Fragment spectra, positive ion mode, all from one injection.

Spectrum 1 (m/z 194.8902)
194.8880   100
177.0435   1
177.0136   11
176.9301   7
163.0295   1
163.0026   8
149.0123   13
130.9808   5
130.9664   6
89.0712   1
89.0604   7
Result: Not annotated. Elutes at 183 s.

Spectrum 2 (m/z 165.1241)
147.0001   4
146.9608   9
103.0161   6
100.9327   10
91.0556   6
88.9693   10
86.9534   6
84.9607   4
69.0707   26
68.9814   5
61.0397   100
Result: Best ion formula, uncertain: C6H17N2O3+. Elutes at 227 s.
Peak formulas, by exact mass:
m/z 69.0707 C5H9+

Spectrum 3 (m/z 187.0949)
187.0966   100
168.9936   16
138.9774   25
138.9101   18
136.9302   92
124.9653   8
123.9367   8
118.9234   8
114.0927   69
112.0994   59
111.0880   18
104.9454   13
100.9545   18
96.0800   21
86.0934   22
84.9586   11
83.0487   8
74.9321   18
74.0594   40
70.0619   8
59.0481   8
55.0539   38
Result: Unknown. Elutes at 310 s.

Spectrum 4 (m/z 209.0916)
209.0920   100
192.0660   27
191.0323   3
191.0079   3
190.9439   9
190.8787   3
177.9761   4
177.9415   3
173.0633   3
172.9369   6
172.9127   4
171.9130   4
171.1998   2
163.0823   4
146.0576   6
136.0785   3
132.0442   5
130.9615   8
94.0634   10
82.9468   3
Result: Ion formula C10H13N2O3+; adduct and structure open. This scan alone may not settle the call. Elutes at 231 s.

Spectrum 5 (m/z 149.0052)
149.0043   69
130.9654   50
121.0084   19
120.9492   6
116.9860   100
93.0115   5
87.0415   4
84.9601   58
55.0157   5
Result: Reads as inorganic or metal-containing ion. Elutes at 201 s.

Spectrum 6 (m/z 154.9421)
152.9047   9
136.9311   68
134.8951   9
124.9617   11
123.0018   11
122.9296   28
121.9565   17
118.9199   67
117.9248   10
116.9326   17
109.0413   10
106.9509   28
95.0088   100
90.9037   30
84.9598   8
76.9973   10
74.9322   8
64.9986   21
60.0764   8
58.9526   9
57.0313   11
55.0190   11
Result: Reads as inorganic or metal-containing ion. Elutes at 236 s.

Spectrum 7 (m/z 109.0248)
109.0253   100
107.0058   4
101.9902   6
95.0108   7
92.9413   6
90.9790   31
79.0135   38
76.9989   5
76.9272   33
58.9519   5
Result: Losses from the precursor: CH2O to 79.0135, CH4O to 76.9989. Elutes at 302 s.

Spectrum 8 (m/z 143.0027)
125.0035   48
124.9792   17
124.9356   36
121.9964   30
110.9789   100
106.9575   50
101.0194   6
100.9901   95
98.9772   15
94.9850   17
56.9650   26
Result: Reads as inorganic or metal-containing ion. Elutes at 176 s.

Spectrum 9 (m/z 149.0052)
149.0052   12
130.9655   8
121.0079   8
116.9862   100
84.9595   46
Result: Reads as inorganic or metal-containing ion. Elutes at 296 s.

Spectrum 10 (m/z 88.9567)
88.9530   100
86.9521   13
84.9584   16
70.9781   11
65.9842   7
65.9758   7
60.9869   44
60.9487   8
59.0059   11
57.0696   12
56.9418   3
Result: Reads as inorganic or metal-containing ion. Elutes at 279 s.

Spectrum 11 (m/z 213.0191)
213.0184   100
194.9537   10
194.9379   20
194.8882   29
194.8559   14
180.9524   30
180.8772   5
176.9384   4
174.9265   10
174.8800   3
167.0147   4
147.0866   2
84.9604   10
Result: Reads as inorganic or metal-containing ion. Elutes at 207 s.

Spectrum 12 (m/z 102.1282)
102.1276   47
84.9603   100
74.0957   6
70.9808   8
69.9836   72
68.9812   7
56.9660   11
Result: Ion formula C6H16N+; adduct and structure open. Some main peaks are unassigned, so the spectrum may be mixed. Elutes at 181 s.

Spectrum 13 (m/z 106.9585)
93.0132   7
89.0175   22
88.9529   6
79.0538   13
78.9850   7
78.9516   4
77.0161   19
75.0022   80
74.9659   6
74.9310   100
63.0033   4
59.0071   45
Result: Losses from the precursor: CH4O to 74.9310. Elutes at 267 s.

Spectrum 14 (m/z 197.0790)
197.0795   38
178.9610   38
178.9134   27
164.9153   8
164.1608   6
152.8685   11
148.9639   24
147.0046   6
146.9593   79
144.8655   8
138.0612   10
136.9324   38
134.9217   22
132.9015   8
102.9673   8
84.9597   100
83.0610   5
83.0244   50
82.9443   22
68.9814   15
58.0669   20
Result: Not annotated. Elutes at 273 s.

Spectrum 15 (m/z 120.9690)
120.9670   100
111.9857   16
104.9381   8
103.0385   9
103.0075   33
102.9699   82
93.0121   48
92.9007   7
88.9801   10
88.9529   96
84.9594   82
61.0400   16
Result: Reads as inorganic or metal-containing ion. Elutes at 290 s.

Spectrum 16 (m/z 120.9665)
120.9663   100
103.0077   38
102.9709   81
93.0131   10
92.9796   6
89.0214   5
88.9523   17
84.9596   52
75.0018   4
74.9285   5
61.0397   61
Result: Reads as inorganic or metal-containing ion. Elutes at 205 s.

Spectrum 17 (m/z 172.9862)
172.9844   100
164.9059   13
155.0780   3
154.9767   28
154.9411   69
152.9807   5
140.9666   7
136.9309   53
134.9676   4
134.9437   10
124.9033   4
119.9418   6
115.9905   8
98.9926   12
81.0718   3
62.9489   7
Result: Reads as inorganic or metal-containing ion. Elutes at 229 s.

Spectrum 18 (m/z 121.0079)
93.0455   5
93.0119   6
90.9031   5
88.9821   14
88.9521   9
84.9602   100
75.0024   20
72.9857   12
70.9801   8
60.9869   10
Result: Reads as inorganic or metal-containing ion. Elutes at 175 s.

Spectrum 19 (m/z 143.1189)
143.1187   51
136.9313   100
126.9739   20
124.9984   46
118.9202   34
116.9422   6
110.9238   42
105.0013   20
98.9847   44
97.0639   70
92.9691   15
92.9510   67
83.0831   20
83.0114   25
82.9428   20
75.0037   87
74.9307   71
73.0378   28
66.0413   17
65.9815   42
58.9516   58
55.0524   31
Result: Best ion formula, uncertain: C7H15N2O+. This scan alone may not settle the call. Some main peaks are unassigned, so the spectrum may be mixed. Elutes at 260 s.

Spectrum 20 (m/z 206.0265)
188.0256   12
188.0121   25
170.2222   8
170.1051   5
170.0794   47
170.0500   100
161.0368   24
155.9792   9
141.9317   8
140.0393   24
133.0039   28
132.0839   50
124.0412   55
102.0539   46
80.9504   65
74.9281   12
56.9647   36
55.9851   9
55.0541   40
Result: Losses from the precursor: HCl to 170.0500. Elutes at 177 s.

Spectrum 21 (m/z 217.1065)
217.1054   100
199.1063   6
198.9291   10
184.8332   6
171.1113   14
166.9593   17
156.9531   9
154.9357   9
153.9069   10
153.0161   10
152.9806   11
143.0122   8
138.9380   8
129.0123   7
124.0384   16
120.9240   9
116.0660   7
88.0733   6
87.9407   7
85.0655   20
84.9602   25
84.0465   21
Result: Unassigned. Elutes at 273 s.

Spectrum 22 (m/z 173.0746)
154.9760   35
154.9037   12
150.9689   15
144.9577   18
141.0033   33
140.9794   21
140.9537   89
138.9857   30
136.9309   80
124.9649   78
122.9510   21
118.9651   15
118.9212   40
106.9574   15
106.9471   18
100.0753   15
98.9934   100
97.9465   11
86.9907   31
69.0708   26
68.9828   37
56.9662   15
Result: Unassigned. Elutes at 228 s.

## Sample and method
Mass spectrometer: 6545 Q-TOF LC/MS
Study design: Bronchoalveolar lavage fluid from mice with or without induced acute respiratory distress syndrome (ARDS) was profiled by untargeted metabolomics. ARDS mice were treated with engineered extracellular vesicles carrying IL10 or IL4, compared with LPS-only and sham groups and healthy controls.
Sample metadata: run type: pooled QC
Study: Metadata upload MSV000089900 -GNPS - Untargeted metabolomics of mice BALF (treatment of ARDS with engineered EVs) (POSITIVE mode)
